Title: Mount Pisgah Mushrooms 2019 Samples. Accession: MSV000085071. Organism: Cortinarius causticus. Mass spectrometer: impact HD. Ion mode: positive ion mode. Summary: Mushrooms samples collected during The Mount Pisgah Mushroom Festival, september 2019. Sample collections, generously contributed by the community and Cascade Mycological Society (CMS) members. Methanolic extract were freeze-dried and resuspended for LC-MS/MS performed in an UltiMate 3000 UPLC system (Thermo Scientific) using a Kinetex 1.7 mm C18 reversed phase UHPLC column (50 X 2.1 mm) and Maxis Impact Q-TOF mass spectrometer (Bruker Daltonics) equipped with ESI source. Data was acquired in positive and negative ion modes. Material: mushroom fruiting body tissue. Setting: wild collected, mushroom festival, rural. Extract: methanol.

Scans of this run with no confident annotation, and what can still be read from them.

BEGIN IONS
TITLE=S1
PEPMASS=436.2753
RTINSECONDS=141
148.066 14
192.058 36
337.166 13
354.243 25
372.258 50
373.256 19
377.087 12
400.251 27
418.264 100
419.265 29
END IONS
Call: Precursor loses H2O to 418.264, CH2O2 + H2O to 372.258. Formula: undetermined. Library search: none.

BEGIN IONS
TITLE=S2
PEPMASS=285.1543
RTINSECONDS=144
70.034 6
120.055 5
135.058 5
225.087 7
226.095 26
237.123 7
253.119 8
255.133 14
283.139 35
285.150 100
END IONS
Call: Small ions: 120.055 C6H6N3+. Formula: undetermined. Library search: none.

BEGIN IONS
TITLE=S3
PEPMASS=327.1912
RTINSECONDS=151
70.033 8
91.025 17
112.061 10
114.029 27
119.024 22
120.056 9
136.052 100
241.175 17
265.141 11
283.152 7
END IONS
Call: Small ions: 120.056 C6H6N3+. Formula: undetermined. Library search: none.

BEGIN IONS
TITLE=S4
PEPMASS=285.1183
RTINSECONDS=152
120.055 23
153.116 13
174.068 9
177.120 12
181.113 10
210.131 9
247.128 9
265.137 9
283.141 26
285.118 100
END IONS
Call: Small ions: 120.055 C6H6N3+. Formula: undetermined. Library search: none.

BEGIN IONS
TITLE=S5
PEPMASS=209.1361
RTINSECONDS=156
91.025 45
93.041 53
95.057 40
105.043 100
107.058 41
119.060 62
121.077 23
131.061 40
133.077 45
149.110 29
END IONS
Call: Formula: undetermined. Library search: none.

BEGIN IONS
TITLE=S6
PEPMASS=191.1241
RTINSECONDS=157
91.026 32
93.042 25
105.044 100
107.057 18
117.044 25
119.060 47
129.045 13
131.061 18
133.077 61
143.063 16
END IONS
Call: Formula: undetermined. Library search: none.

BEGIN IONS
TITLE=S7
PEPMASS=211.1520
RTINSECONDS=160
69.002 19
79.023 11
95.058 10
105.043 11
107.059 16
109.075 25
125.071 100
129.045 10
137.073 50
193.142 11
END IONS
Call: Precursor loses H2O to 193.142. Formula: undetermined. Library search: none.

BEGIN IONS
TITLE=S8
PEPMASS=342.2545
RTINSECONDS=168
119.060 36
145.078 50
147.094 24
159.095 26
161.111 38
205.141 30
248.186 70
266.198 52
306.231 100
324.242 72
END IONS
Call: Precursor loses H2O to 324.242. Small ions: 119.060 C7H7N2+. Formula: undetermined. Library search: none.

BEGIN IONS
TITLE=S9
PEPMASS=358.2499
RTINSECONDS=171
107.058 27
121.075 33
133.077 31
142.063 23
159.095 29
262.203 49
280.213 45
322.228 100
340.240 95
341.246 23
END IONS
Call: Best ion formula, uncertain: C21H32N3O2+.

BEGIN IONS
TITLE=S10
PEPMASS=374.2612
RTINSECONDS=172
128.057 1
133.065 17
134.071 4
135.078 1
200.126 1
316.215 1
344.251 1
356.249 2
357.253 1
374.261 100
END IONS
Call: Precursor loses H2O to 356.249. Formula: undetermined. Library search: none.

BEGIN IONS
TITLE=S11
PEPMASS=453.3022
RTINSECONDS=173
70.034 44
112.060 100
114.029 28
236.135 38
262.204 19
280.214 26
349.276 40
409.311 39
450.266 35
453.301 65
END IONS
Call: Precursor loses CO2 to 409.311. Formula: undetermined. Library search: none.

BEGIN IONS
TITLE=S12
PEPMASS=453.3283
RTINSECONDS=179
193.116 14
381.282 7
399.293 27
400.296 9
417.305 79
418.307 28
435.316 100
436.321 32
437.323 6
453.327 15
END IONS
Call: Precursor loses H2O to 435.316, 2 H2O to 417.305. Formula: undetermined. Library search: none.

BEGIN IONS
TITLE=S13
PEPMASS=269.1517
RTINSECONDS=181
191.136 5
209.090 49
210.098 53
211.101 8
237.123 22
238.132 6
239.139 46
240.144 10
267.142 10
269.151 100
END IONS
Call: Precursor loses CH2O to 239.139. Formula: undetermined. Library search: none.

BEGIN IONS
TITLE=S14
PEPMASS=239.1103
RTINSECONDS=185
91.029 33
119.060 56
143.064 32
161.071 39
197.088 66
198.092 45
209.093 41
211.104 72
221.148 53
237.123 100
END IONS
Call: Formula: undetermined. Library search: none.

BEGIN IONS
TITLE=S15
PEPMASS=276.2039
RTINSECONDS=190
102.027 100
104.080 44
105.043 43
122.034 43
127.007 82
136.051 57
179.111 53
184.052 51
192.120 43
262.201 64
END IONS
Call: Formula: undetermined. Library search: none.
